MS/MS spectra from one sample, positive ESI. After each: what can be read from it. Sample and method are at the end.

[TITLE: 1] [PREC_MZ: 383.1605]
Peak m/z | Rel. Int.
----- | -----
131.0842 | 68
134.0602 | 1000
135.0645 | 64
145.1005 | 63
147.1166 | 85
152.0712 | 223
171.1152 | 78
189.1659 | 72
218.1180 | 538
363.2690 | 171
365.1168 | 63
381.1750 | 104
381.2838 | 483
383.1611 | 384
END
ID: Ion C21H23N2O5+, likely [M+H]+ of C21H22N2O5; structure open. (p = 0.85). Eluted at 7.3 min.
Ranked candidates for C21H22N2O5 [M+H]+: 29% COc1ccc(C2=NN(C(=O)CCC(=O)O)C(c3ccc(OC)cc3)C2)cc1; 71% not listed
Fragment ions: m/z 134.0602 C8H8NO+; m/z 145.1005 C11H13+; m/z 147.1166 C11H15+; m/z 152.0712 C8H10NO2+; m/z 218.1180 C13H16NO2+ loss of C8H7NO3; m/z 383.1611 precursor

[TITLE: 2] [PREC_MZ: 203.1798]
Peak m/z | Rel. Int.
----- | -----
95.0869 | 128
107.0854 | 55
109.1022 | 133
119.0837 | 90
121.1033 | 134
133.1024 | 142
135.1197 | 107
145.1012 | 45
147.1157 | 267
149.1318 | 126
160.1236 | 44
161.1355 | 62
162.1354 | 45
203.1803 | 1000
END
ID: Ion formula C15H23+; adduct and structure open. Eluted at 7.1 min.

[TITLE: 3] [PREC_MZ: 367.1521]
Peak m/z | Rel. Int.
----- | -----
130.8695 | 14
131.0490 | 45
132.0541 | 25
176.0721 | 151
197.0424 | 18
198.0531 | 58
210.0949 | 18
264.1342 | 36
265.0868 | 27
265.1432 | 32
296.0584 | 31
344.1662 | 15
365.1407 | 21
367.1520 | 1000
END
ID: Tentative composition C20H24NaO5+. Eluted at 7.2 min.

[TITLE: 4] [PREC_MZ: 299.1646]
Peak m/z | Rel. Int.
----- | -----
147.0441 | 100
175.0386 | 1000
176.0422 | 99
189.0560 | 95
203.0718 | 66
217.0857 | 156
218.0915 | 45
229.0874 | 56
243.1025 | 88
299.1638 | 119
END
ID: [M+H]+ of C19H22O3; a weak lead is 8-geranylumbelliferone, CC(C)=CCCC(C)=CCc1c(O)ccc2ccc(=O)oc12 or something close to it. Likely class: Prenol lipids. (p = 0.56). Eluted at 6.9 min.
Ranked candidates for C19H22O3 [M+H]+: 27% ostruthin, CC(C)=CCCC(C)=CCc1cc2ccc(=O)oc2cc1O; 20% 8-geranylumbelliferone, CC(C)=CCCC(C)=CCc1c(O)ccc2ccc(=O)oc12; 53% not listed
Fragment ions: m/z 147.0441 C9H7O2+ loss of C10H16O; m/z 175.0386 C10H7O3+ loss of C9H16; m/z 217.0857 C13H13O3+ loss of C6H10; m/z 243.1025 C15H15O3+ loss of C4H8; m/z 299.1638 precursor

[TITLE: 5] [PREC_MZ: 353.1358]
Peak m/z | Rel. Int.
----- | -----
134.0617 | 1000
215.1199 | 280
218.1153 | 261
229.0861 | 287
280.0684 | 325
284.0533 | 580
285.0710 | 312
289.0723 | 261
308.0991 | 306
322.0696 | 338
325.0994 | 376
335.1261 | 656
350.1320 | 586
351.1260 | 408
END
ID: Tentative composition C16H21N2O7+. The call may need more than this one scan. Much of the strong signal is not assigned to this ion. Eluted at 7.1 min.

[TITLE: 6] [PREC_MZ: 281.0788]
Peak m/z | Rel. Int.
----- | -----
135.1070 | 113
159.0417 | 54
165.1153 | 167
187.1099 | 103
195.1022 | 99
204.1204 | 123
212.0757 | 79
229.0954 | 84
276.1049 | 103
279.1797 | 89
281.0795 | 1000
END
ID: Ion formula C15H14NaO4+; adduct and structure open. This ion alone may not settle the call. Eluted at 7.2 min.

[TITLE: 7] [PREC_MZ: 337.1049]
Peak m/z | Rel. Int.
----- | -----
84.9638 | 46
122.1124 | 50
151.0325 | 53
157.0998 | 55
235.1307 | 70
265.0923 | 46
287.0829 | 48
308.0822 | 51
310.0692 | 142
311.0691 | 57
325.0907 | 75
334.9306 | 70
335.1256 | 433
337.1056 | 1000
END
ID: Tentative composition C18H18NaO5+. This ion alone may not settle the call. Eluted at 7.0 min.

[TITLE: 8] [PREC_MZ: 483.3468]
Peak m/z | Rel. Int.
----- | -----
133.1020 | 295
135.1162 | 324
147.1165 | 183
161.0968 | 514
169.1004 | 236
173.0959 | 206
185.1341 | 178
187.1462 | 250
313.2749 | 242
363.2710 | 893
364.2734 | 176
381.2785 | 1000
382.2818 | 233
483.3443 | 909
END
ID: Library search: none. Formula: undetermined. By mass alone: 173.0959 C12H13O+, 147.1165 C11H15+. Eluted at 7.4 min.

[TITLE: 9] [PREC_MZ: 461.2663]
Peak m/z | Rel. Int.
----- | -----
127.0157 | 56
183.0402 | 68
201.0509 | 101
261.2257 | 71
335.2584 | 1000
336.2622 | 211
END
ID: Ion C23H42O7P+, likely [M+H]+ of C23H41O7P; structure open. A better scan would help confirm this. (p = 0.78). Eluted at 7.4 min.
Ranked candidates for C23H41O7P [M+H]+: 24% CCC=CCC=CCC=CCCCCCCCC(=O)OCC(O)COP(=O)(O)OCC; 22% CCCCCC=CCC=CCC=CCCCCC(=O)OCC(O)COP(=O)(O)OCC; 54% not listed
Fragment ions: m/z 127.0157 C2H8O4P+; m/z 335.2584 C21H35O3+ loss of C2H7O4P

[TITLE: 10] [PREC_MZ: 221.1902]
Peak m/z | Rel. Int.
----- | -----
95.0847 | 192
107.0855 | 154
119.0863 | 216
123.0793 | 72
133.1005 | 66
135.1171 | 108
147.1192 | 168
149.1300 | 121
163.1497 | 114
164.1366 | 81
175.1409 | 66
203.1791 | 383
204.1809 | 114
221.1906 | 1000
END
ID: Ion formula C15H25O+; adduct and structure open. Eluted at 7.1 min.

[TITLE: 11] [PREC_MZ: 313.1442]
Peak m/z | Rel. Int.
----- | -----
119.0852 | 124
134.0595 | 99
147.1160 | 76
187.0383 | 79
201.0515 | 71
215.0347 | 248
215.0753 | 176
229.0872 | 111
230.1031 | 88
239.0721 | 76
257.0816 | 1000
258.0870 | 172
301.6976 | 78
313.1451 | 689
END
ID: Tentative composition C19H21O4+. (p = 0.84). Eluted at 7.4 min.
Fragment ions: m/z 119.0852 C9H11+ loss of C10H10O4; m/z 187.0383 C11H7O3+ loss of C8H14O; m/z 215.0347 C12H7O4+ loss of C7H14; m/z 257.0816 C15H13O4+ loss of C4H8; m/z 313.1451 precursor

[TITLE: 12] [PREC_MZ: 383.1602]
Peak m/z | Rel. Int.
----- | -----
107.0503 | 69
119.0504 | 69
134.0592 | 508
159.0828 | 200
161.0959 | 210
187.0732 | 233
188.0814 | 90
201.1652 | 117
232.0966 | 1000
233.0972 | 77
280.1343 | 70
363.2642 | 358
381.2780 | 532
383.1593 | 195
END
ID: Ion C21H23N2O5+, likely [M+H]+ of C21H22N2O5; structure open. A better scan would help confirm this. (p = 0.79). Eluted at 7.4 min.
Ranked candidates for C21H22N2O5 [M+H]+: 24% COc1ccc(C2=NN(C(=O)CCC(=O)O)C(c3ccc(OC)cc3)C2)cc1; 76% not listed
Fragment ions: m/z 107.0503 C7H7O+; m/z 134.0592 C8H8NO+; m/z 161.0959 C11H13O+; m/z 232.0966 C13H14NO3+ loss of C8H9NO2; m/z 280.1343 C18H18NO2+ loss of C3H5NO3; m/z 383.1593 precursor

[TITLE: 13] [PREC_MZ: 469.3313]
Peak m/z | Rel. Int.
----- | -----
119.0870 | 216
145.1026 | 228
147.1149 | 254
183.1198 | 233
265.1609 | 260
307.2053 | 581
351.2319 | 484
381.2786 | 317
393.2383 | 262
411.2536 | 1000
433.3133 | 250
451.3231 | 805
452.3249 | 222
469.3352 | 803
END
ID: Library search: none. Formula: undetermined. Eluted at 7.5 min.

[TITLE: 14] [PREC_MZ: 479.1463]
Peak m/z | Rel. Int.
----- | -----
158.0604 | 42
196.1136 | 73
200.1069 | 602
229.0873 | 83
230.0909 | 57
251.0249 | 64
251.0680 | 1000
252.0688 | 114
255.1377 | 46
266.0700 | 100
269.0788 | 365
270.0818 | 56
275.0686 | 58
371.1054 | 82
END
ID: Ion formula C28H24NaO6+; adduct and structure open. A better scan would help confirm this. (p = 0.95). Eluted at 7.0 min.
Fragment ions: m/z 251.0680 C14H12NaO3+; m/z 255.1377 C17H19O2+; m/z 269.0788 C14H14NaO4+; m/z 275.0686 C16H12NaO3+; m/z 371.1054 C25H16NaO2+ loss of C3H8O4

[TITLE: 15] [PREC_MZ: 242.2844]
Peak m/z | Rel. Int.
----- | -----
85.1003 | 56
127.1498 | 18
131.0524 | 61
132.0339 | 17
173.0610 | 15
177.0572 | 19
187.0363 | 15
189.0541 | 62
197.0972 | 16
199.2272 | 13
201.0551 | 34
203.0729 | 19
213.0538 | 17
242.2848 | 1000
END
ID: Ion formula C16H36N+; adduct and structure open. Eluted at 7.4 min.

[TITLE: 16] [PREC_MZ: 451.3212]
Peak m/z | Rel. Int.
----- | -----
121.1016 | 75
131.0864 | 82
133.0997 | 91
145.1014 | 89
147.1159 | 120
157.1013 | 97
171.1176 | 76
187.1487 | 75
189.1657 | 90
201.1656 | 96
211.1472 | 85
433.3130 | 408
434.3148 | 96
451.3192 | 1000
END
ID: Ion C30H43O3+, likely [M+H]+ of C30H42O3; structure open. Eluted at 7.4 min.

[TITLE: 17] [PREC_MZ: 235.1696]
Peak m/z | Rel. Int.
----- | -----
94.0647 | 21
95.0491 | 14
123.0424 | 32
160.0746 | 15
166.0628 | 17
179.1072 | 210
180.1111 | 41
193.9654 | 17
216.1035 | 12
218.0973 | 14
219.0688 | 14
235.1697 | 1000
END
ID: Tentatively 3,5-Ditert-butyl-4-hydroxybenzaldehyde, CC(C)(C)c1cc(C=O)cc(C(C)(C)C)c1O (C15H22O2, [M+H]+). A better scan would help confirm this. (p = 0.68). Eluted at 7.2 min.
Ranked candidates for C15H22O2 [M+H]+: 68% 3,5-Ditert-butyl-4-hydroxybenzaldehyde, CC(C)(C)c1cc(C=O)cc(C(C)(C)C)c1O; 17% 3,5-Di-tert-butylsalicylaldehyde, CC(C)(C)c1cc(C=O)c(O)c(C(C)(C)C)c1; 15% not listed
Fragment ions: m/z 95.0491 C6H7O+ loss of C9H16O; m/z 179.1072 C11H15O2+ loss of C4H8; m/z 235.1697 precursor

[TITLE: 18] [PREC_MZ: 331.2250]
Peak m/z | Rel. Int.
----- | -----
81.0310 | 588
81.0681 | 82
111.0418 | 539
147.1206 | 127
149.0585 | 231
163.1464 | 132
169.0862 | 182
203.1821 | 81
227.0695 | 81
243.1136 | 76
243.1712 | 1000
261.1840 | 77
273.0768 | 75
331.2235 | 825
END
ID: Tentative composition C19H32NaO3+. Likely class: Prenol lipids. (p = 0.71). Eluted at 7.5 min.
Ranked candidates for C19H32O3 [M+Na]+: 22% CC1=CC2C(CC1OC(=O)C(C)C)C(C)CCC2C(C)(C)O; 78% not listed
Fragment ions: m/z 81.0310 C3H6NaO+; m/z 111.0418 C4H8NaO2+; m/z 169.0862 C9H13O3+ loss of C10H19Na; m/z 331.2235 precursor

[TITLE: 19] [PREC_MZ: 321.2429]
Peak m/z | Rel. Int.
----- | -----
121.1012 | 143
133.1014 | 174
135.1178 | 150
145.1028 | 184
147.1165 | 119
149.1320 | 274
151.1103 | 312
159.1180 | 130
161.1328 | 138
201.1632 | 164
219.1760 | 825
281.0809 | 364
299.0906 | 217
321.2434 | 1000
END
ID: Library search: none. Formula: undetermined. By mass alone: 161.1328 C12H17+, 133.1014 C10H13+, 121.1012 C9H13+. Eluted at 7.2 min.

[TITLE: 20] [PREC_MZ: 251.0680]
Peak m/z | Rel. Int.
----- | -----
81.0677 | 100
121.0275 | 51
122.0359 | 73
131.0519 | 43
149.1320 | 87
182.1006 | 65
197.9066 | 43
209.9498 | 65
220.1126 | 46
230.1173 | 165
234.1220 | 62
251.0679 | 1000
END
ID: Tentative composition C14H12NaO3+. Eluted at 7.0 min.

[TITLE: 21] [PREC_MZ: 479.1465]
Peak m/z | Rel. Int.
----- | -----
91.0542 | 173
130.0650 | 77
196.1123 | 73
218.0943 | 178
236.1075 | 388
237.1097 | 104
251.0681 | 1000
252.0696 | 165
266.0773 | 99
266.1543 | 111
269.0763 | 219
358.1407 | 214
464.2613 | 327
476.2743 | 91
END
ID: Ion formula C28H24NaO6+; adduct and structure open. A better scan would help confirm this. Eluted at 7.2 min.

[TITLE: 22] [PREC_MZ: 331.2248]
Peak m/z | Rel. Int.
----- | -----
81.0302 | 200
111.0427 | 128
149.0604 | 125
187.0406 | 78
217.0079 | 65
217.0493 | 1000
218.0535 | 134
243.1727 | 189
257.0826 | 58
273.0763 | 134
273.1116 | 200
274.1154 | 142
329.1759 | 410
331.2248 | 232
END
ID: Tentative composition C19H32NaO3+. A better scan would help confirm this. Much of the strong signal is not assigned to this ion. Eluted at 7.5 min.

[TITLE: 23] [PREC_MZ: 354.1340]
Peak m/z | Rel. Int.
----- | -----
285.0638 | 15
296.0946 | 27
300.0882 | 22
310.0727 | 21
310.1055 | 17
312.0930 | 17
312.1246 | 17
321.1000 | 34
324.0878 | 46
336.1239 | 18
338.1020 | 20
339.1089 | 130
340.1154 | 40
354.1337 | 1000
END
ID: Ion formula C20H20NO5+; adduct and structure open. Eluted at 7.3 min.

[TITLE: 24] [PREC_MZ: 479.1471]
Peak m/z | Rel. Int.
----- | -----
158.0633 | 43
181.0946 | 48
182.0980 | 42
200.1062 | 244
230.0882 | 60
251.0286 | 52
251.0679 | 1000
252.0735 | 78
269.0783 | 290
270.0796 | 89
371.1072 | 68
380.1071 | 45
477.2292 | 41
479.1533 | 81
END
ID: Ion formula C28H24NaO6+; adduct and structure open. A better scan would help confirm this. (p = 0.97). Eluted at 7.0 min.
Fragment ions: m/z 251.0679 C14H12NaO3+; m/z 269.0783 C14H14NaO4+; m/z 371.1072 C27H15O2+ loss of CH9NaO4

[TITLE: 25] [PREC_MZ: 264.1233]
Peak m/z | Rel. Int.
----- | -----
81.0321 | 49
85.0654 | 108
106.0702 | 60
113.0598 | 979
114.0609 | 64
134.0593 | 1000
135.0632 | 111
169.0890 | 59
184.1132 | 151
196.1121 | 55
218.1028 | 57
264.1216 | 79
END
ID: Ion C14H18NO4+, likely [M+H]+ of C14H17NO4; structure open. A better scan would help confirm this. (p = 0.82). Eluted at 6.9 min.
Fragment ions: m/z 85.0654 C5H9O+ loss of C9H9NO3; m/z 113.0598 C6H9O2+ loss of C8H9NO2; m/z 134.0593 C8H8NO+ loss of C6H10O3; m/z 184.1132 C13H14N+ loss of CH4O4; m/z 264.1216 precursor

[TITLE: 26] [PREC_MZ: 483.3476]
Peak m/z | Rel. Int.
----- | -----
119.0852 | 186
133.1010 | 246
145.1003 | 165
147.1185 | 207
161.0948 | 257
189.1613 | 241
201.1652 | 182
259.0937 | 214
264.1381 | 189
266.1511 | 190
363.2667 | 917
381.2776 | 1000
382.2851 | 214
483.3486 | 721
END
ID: Tentative composition C31H47O4+. Eluted at 7.3 min.

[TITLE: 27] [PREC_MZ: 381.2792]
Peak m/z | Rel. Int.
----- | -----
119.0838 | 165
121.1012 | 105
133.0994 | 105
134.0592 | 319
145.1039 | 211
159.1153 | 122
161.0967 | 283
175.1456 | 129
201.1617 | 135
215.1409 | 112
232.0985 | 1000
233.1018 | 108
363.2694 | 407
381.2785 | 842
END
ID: Ion formula C26H37O2+; adduct and structure open. Possibly formed in the source. Much of the strong signal is not assigned to this ion. Eluted at 7.4 min.

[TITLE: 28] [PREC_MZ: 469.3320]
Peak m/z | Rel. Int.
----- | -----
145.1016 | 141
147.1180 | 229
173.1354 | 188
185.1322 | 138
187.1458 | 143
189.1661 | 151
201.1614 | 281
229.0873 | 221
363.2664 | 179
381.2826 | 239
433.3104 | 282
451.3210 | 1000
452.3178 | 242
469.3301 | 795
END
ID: Ion formula C30H45O4+; adduct and structure open. A better scan would help confirm this. Eluted at 7.4 min.

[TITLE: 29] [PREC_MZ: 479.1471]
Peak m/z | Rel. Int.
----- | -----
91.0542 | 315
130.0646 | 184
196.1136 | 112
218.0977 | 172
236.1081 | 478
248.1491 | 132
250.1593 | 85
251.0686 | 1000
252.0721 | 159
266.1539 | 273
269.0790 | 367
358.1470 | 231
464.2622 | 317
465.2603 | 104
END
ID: Ion formula C28H24NaO6+; adduct and structure open. A better scan would help confirm this. Much of the strong signal is not assigned to this ion. Eluted at 7.2 min.

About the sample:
Organism or sample type: Citrus sinensis
Mass spectrometer: maXis 4G
Preparation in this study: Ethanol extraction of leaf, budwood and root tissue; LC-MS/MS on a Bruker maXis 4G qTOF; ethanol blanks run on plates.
Run details: disease rating: 4; strain: Valencia scion; health: Sick; genotype: rootstock Swingle; material: Roots; extract: ethanol; setting: orchard grove
Project: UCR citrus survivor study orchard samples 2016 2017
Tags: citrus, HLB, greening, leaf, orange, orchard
